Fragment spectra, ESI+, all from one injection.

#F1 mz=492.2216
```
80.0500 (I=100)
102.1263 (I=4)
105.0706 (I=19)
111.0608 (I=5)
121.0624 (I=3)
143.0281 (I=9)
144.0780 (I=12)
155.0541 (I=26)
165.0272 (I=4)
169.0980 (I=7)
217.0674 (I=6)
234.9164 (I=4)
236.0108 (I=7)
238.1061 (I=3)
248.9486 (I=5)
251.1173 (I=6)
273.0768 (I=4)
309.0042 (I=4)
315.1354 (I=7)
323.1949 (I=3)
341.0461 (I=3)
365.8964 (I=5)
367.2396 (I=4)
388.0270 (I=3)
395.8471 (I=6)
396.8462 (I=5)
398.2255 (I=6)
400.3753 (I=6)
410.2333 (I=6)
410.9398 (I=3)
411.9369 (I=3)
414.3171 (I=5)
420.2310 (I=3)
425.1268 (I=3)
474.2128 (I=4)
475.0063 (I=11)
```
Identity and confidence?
Unknown. tR 13.5 min.

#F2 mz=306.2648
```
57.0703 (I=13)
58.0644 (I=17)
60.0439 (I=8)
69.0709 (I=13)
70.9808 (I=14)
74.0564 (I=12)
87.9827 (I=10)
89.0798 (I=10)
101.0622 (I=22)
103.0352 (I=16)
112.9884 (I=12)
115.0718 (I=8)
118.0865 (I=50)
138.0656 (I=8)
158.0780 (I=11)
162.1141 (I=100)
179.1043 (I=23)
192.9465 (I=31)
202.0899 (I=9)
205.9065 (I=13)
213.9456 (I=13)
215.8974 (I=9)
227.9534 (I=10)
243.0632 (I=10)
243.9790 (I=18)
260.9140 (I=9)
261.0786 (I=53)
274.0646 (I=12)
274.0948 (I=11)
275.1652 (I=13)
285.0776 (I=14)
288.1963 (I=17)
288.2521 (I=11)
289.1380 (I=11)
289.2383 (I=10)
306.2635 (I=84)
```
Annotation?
Best ion formula, uncertain: C16H36NO4+. tR 12.9 min.

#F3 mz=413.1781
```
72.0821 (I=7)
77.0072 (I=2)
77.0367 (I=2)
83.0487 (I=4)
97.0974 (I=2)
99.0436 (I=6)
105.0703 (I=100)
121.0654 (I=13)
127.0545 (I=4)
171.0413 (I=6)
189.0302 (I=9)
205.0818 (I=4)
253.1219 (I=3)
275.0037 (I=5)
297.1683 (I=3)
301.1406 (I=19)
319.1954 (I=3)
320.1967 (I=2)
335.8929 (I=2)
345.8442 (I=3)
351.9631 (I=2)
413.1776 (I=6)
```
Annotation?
Unknown. tR 13.4 min.

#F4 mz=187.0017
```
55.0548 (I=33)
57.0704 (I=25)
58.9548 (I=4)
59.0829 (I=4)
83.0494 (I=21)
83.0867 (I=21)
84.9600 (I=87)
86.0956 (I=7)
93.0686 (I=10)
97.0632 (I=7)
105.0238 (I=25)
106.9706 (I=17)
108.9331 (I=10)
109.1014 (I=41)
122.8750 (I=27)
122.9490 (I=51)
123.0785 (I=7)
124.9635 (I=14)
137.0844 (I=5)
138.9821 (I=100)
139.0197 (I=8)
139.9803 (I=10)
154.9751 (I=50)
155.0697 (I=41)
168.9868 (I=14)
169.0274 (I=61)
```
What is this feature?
Precursor loses CH4O to 154.9751. tR 13.6 min.

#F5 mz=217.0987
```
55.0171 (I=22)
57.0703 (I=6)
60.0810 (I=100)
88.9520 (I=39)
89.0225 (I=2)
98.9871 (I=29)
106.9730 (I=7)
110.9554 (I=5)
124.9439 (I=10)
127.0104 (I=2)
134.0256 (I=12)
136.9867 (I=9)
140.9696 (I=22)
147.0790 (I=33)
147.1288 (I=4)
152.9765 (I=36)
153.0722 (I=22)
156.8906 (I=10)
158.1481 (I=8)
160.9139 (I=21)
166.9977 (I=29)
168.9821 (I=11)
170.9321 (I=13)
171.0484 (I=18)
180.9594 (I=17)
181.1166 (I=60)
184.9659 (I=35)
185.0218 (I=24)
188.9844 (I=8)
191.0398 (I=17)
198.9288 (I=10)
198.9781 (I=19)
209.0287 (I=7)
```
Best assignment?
No annotation. tR 13.1 min.

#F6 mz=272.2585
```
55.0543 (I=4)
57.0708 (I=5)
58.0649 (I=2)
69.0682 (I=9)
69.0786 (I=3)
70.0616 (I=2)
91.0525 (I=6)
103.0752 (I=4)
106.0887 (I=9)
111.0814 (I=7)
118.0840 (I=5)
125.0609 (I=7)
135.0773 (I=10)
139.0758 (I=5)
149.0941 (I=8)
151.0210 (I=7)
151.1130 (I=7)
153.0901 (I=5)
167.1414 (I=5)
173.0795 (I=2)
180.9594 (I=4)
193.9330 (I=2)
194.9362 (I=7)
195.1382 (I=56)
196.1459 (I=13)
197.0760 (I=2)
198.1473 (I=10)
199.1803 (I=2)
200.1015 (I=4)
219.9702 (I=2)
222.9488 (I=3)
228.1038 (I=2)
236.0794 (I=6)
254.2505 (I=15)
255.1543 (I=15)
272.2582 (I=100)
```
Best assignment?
Best ion formula, uncertain: C16H34NO2+. tR 13.1 min.

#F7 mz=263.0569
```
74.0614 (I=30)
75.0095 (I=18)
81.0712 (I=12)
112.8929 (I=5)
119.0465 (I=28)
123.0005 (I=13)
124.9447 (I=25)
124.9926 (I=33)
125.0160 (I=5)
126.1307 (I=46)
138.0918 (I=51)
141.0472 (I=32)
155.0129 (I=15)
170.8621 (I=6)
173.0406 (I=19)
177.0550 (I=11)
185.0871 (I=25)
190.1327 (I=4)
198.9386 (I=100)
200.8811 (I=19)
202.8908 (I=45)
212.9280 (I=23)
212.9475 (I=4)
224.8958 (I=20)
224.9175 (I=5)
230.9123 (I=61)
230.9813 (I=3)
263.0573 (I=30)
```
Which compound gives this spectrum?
Precursor loses C3H2O3 to 177.0550. tR 13.4 min.

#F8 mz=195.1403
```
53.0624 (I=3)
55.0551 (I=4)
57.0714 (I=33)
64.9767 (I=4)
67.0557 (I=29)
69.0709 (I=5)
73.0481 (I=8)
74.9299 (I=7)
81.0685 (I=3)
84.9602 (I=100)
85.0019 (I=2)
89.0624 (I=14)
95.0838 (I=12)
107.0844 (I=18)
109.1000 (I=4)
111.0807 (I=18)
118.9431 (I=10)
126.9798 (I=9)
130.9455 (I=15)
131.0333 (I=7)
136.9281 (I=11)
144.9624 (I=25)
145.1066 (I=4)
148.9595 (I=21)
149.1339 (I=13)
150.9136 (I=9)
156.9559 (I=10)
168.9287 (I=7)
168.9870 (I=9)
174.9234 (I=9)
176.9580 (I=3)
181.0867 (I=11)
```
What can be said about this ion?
Best ion formula, uncertain: C12H19O2+. This scan alone may not settle the call. Much of the strong signal is not assigned to this ion. tR 13.6 min.

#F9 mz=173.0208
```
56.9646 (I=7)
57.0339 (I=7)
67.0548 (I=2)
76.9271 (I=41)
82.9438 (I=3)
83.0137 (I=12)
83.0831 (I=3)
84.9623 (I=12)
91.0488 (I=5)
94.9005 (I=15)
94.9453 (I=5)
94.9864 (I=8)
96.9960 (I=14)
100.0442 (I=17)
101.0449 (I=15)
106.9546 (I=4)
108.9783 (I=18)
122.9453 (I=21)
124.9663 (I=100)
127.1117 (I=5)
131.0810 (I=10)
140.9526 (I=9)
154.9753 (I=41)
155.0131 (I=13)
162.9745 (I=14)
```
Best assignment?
No annotation. tR 12.9 min.

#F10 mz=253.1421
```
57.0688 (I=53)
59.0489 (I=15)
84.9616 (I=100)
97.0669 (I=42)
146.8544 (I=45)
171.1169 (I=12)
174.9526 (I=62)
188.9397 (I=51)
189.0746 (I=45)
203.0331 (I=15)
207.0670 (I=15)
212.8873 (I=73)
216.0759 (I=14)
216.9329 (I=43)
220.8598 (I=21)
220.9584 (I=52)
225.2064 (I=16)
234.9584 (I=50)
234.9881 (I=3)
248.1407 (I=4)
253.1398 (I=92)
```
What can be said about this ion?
Unknown. tR 13.6 min.

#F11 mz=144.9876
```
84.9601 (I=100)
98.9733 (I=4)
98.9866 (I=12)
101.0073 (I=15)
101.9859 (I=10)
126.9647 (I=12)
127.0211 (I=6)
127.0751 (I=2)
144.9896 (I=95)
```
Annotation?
Reads as inorganic or metal-containing ion. tR 13.0 min.

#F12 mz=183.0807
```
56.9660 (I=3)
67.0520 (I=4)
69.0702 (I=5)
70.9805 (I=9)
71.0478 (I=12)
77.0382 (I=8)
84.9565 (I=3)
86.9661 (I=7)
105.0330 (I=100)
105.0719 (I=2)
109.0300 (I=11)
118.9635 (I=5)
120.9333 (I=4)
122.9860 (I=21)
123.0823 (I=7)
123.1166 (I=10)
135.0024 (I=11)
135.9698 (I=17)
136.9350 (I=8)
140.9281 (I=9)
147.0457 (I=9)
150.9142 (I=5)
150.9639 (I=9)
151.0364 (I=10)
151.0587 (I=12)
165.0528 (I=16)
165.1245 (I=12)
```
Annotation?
[M+H]+ of C13H10O; best candidate, uncertain: Benzophenone, O=C(c1ccccc1)c1ccccc1. tR 13.5 min.

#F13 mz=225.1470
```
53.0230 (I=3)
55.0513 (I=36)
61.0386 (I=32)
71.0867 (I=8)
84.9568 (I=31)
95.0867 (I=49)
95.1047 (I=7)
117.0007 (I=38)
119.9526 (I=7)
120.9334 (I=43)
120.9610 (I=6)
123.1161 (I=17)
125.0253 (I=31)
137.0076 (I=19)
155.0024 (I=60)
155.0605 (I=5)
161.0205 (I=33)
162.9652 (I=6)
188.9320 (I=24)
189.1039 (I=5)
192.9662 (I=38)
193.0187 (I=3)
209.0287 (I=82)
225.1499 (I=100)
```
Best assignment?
Unassigned. tR 13.5 min.

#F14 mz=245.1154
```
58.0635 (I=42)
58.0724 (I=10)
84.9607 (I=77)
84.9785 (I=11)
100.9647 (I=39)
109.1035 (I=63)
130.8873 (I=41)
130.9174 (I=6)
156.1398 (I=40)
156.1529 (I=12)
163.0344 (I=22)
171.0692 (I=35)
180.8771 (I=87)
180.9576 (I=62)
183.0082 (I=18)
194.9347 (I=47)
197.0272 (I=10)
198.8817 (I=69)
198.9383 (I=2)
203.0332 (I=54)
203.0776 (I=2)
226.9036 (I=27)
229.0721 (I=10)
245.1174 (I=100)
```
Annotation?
Not annotated. tR 12.9 min.

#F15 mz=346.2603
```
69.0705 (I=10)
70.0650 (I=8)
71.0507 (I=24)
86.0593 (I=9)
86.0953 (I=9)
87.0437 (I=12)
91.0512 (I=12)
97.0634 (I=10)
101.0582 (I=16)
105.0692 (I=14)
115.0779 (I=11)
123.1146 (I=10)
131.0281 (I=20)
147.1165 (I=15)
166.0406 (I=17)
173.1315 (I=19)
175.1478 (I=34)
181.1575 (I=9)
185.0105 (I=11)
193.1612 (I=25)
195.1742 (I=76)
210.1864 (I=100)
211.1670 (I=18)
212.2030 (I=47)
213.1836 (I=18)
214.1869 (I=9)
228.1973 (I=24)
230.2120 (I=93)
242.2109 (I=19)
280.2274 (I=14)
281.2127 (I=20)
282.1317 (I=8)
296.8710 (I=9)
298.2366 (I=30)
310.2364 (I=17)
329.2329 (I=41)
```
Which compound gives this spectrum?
Best ion formula, uncertain: C18H36NO5+. tR 13.4 min.
Assigned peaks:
  329.2329 = C18H33O5+
  310.2364 = C18H32NO3+
  298.2366 = C17H32NO3+
  281.2127 = C17H29O3+
  280.2274 = C17H30NO2+
  242.2109 = C14H28NO2+
  230.2120 = C13H28NO2+
  228.1973 = C13H26NO2+
  213.1836 = C13H25O2+
  212.2030 = C13H26NO+
  210.1864 = C13H24NO+
  195.1742 = C13H23O+
  181.1575 = C12H21O+
  175.1478 = C13H19+
  173.1315 = C13H17+
  147.1165 = C11H15+
  105.0692 = C8H9+
  101.0582 = C5H9O2+
  97.0634 = C6H9O+
  87.0437 = C4H7O2+
  86.0953 = C5H12N+
  86.0593 = C4H8NO+
  71.0507 = C4H7O+
  70.0650 = C4H8N+
  69.0705 = C5H9+

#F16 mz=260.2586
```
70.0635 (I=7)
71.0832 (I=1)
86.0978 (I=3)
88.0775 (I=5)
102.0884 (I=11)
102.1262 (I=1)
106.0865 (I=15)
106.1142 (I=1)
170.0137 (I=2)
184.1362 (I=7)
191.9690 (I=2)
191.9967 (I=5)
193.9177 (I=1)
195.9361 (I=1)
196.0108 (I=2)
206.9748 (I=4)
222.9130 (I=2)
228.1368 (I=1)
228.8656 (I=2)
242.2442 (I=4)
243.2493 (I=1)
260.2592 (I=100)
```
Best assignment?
The ion is C15H34NO2+. tR 13.0 min.

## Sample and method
Instrument: 6545 Q-TOF LC/MS
Study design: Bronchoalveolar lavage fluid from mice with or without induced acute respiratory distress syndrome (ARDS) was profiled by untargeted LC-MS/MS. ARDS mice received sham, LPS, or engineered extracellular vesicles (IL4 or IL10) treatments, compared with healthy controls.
Run type: blank
Data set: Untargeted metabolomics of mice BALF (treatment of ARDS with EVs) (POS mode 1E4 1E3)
